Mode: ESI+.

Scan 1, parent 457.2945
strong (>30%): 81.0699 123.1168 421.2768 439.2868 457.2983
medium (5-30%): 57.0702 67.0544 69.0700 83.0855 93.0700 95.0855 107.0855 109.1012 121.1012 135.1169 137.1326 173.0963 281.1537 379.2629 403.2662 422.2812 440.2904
Ion formula probably C28H41O5+. It comes off at 315 s.
Peaks: 57.0702 C4H9+ | 67.0544 C5H7+ | 69.0700 C5H9+ | 81.0699 C6H9+ | 83.0855 C6H11+ | 93.0700 C7H9+ | 95.0855 C7H11+ | 107.0855 C8H11+ | 109.1012 C8H13+ | 123.1168 C9H15+ | 137.1326 C10H17+ | 173.0963 C12H13O+ | 281.1537 C19H21O2+ | 379.2629 C26H35O2+ | 457.2983 C28H41O5+ (precursor)

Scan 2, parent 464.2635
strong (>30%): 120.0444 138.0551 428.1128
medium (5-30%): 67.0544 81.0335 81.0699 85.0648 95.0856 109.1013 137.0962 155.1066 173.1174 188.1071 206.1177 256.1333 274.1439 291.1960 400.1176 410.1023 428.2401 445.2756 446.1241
Ion formula probably C25H38NO7+. It comes off at 317 s.
Peaks: 67.0544 C5H7+ | 81.0335 C5H5O+ | 81.0699 C6H9+ | 85.0648 C5H9O+ | 95.0856 C7H11+ | 109.1013 C8H13+ | 120.0444 C7H6NO+ | 137.0962 C9H13O+ | 138.0551 C7H8NO2+ | 155.1066 C9H15O2+ | 173.1174 C9H17O3+ | 188.1071 C12H14NO+ | 206.1177 C12H16NO2+ | 256.1333 C16H18NO2+ | 274.1439 C16H20NO3+ | 291.1960 C18H27O3+

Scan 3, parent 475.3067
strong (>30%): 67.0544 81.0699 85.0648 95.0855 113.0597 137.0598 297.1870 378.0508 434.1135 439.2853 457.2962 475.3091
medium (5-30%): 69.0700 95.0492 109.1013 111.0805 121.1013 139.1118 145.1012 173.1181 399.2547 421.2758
Tentative formulas, best first: C29H39N4O2+ 0.37. Losses from the precursor: H2O to 457.2962, 2 H2O to 439.2853, 3 H2O to 421.2758. By mass alone: 145.1012 C11H13+, 139.1118 C9H15O+, 137.0598 C8H9O2+, 113.0597 C6H9O2+, 111.0805 C7H11O+, 109.1013 C8H13+, 95.0855 C7H11+, 95.0492 C6H7O+, 85.0648 C5H9O+, 81.0699 C6H9+, 69.0700 C5H9+, 67.0544 C5H7+. It comes off at 319 s.

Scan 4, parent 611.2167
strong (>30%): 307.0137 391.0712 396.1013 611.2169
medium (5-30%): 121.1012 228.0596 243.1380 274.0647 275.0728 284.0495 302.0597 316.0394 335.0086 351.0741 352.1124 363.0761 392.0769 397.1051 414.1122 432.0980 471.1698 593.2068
Tentative formulas, best first: C30H35N4O8S+ 0.27. Losses from the precursor: H2O to 593.2068. It comes off at 319 s.

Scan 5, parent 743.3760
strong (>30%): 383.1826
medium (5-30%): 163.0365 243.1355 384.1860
Ion formula probably C42H56NaO10+. It comes off at 319 s.
Peaks: 163.0365 C7H8NaO3+ | 243.1355 C14H20NaO2+ | 383.1826 C21H28NaO5+

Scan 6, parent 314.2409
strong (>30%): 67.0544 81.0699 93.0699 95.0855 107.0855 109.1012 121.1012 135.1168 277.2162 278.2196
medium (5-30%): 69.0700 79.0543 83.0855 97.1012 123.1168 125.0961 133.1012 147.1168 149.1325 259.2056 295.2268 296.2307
Ion formula C18H33O4+; adduct and structure open. What was isolated is the M+1 isotope of that ion. It comes off at 319 s.

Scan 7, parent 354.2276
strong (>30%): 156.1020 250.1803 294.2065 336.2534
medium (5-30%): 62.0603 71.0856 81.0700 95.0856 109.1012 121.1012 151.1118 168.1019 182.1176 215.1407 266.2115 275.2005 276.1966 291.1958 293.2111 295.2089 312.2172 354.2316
Likely formula C19H31NO5 ([M+H]+, ion C19H32NO5+). It comes off at 320 s.
Peaks: 62.0603 C2H8NO+ | 71.0856 C5H11+ | 81.0700 C6H9+ | 95.0856 C7H11+ | 109.1012 C8H13+ | 151.1118 C10H15O+ | 156.1020 C8H14NO2+ | 168.1019 C9H14NO2+ | 182.1176 C10H16NO2+ | 250.1803 C15H24NO2+ | 266.2115 C16H28NO2+ | 275.2005 C18H27O2+ | 276.1966 C17H26NO2+ | 291.1958 C18H27O3+ | 293.2111 C18H29O3+ | 294.2065 C17H28NO3+ | 312.2172 C17H30NO4+ | 354.2316 C19H32NO5+ (precursor)

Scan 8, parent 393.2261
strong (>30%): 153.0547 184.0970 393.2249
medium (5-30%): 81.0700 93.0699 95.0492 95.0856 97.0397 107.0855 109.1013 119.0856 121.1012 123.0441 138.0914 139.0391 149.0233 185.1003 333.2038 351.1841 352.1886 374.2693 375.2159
Losses from the precursor: H2O to 375.2159. By mass alone: 153.0547 C8H9O3+, 139.0391 C7H7O3+, 138.0914 C8H12NO+, 123.0441 C7H7O2+, 119.0856 C9H11+, 109.1013 C8H13+, 107.0855 C8H11+, 97.0397 C4H5N2O+, 95.0856 C7H11+, 95.0492 C6H7O+, 93.0699 C7H9+, 81.0700 C6H9+. It comes off at 321 s.

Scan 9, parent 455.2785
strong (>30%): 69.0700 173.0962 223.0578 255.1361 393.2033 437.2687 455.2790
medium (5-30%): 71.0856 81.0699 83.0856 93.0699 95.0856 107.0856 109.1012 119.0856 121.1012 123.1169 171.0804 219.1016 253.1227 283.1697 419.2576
Ion formula probably C28H39O5+. It comes off at 322 s.
Peaks: 69.0700 C5H9+ | 71.0856 C5H11+ | 81.0699 C6H9+ | 83.0856 C6H11+ | 93.0699 C7H9+ | 95.0856 C7H11+ | 107.0856 C8H11+ | 109.1012 C8H13+ | 119.0856 C9H11+ | 123.1169 C9H15+ | 171.0804 C12H11O+ | 173.0962 C12H13O+ | 219.1016 C13H15O3+ | 253.1227 C17H17O2+ | 283.1697 C19H23O2+ | 419.2576 C28H35O3+ | 437.2687 C28H37O4+ | 455.2790 C28H39O5+ (precursor)

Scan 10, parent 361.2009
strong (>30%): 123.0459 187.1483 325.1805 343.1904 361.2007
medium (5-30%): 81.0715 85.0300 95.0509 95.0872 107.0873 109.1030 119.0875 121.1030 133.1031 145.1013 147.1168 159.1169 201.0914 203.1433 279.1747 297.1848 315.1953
Likely formula C21H28O5 ([M+H]+, ion C21H29O5+). It comes off at 324 s.
Peaks: 145.1013 C11H13+ | 159.1169 C12H15+ | 187.1483 C14H19+ | 201.0914 C13H13O2+ | 203.1433 C14H19O+ | 279.1747 C20H23O+ | 297.1848 C20H25O2+ | 315.1953 C20H27O3+ | 325.1805 C21H25O3+ | 343.1904 C21H27O4+ | 361.2007 C21H29O5+ (precursor)

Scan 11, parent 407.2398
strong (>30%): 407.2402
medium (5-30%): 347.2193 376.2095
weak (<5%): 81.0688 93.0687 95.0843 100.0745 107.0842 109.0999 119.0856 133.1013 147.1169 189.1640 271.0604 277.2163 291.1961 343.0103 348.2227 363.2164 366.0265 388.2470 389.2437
Ion formula probably C21H36NaO6+. A better scan would help confirm this. It comes off at 324 s.

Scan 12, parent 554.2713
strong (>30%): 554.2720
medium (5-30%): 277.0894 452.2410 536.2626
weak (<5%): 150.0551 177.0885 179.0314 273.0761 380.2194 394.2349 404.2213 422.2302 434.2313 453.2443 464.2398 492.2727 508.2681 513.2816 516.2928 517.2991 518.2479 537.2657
Likely formula C29H41NO8 ([M+Na]+, ion C29H41NNaO8+). It comes off at 324 s.
Peaks: 150.0551 C8H8NO2+ | 177.0885 C9H14NaO2+ | 179.0314 C7H8NaO4+ | 273.0761 C15H13O5+ | 277.0894 C9H18NaO8+ | 380.2194 C22H31NNaO3+ | 394.2349 C23H33NNaO3+ | 404.2213 C26H30NO3+ | 422.2302 C24H33NNaO4+ | 434.2313 C25H33NNaO4+ | 452.2410 C25H35NNaO5+ | 464.2398 C26H35NNaO5+ | 492.2727 C28H39NNaO5+ | 508.2681 C28H39NNaO6+ | 536.2626 C29H39NNaO7+ | 554.2720 C29H41NNaO8+ (precursor)

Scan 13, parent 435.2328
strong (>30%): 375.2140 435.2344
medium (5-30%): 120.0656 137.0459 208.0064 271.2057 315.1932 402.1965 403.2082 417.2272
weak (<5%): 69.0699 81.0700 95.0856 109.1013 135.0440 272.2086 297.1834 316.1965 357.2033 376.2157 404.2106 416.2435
By mass alone: 137.0459 C5H5N4O+, 120.0656 C4H10NO3+, 109.1013 C8H13+, 95.0856 C7H11+, 81.0700 C6H9+, 69.0699 C5H9+. It comes off at 324 s.

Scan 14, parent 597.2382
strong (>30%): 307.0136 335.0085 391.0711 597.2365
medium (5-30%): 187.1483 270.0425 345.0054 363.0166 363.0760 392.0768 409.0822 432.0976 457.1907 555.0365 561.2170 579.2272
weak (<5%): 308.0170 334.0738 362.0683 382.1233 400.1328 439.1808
Tentative formulas, best first: C30H37N4O7S+ 0.14. Losses from the precursor: H2O to 579.2272, 2 H2O to 561.2170. It comes off at 325 s.

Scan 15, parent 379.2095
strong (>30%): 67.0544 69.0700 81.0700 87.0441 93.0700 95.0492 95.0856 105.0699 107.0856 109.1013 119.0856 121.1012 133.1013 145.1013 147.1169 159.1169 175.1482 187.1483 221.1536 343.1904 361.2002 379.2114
Ion formula probably C19H32NaO6+. Another ion of the same compound would help confirm this. It comes off at 325 s.
Peaks: 67.0544 C5H7+ | 69.0700 C5H9+ | 81.0700 C6H9+ | 87.0441 C4H7O2+ | 93.0700 C7H9+ | 95.0492 C6H7O+ | 95.0856 C7H11+ | 105.0699 C8H9+ | 107.0856 C8H11+ | 109.1013 C8H13+ | 119.0856 C9H11+ | 145.1013 C11H13+ | 159.1169 C12H15+ | 175.1482 C13H19+ | 187.1483 C14H19+ | 221.1536 C14H21O2+ | 379.2114 C19H32NaO6+ (precursor)

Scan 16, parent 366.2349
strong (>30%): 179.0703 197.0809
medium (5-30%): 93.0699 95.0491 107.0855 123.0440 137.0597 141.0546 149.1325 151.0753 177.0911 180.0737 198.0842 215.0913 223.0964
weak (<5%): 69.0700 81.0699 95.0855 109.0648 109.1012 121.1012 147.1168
Ion formula probably C21H33O5+. What was isolated is the M+1 isotope of that ion. It comes off at 325 s.

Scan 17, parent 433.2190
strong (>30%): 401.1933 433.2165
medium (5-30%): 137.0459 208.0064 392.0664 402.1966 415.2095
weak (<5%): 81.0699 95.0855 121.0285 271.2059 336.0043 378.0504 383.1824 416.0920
Likely formula C22H34O7 ([M+Na]+, ion C22H34NaO7+). It comes off at 326 s.
Peaks: 121.0285 C7H5O2+ | 271.2059 C19H27O+ | 401.1933 C21H30NaO6+ | 415.2095 C22H32NaO6+ | 433.2165 C22H34NaO7+ (precursor)

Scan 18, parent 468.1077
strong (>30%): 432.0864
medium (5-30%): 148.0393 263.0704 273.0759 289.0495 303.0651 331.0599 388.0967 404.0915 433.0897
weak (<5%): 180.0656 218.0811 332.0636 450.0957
Likely formula C27H17NO7 ([M+H]+, ion C27H18NO7+). It comes off at 327 s.
Peaks: 148.0393 C8H6NO2+ | 263.0704 C17H11O3+ | 303.0651 C19H11O4+ | 331.0599 C20H11O5+ | 388.0967 C26H14NO3+ | 404.0915 C26H14NO4+ | 432.0864 C27H14NO5+

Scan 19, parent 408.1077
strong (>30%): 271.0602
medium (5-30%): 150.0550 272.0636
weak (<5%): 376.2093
Tentative formulas, best first: C22H18NO7+ 0.67; C20H20F2NO4S+ 0.29. Under C22H18NO7+: main product ions: 271.0602 C15H11O5+, 150.0550 C8H8NO2+. It comes off at 328 s.

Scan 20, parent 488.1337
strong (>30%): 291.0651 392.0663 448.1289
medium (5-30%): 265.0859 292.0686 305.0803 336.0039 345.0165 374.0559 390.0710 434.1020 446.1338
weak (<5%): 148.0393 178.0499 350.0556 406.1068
Likely formula C27H21NO8 ([M+H]+, ion C27H22NO8+). It comes off at 328 s.

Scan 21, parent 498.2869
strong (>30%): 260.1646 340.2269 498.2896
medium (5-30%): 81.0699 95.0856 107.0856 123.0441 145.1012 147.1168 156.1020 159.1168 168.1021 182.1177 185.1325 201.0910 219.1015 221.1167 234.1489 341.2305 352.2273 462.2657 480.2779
Tentative formulas, best first: C24H45NNaO6S+ 0.22. Losses from the precursor: 2 H2O to 462.2657. By mass alone: 168.1021 C9H14NO2+, 159.1168 C12H15+, 156.1020 C8H14NO2+, 145.1012 C11H13+, 123.0441 C7H7O2+, 107.0856 C8H11+, 95.0856 C7H11+, 81.0699 C6H9+. It comes off at 328 s.

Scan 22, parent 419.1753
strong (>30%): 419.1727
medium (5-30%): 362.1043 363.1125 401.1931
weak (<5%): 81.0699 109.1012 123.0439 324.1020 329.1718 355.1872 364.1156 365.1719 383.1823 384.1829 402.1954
Losses from the precursor: C4H8 to 363.1125. By mass alone: 123.0439 C7H7O2+. It comes off at 329 s.

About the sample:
Organism or sample type: Alternaria
Mass spectrometer: Q Exactive
Extract: ethyl acetate
Time: 3 weeks
Material: fungal culture extract
Method: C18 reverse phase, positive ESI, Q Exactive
Dataset: Chemical and Genetic Fungal Diversity
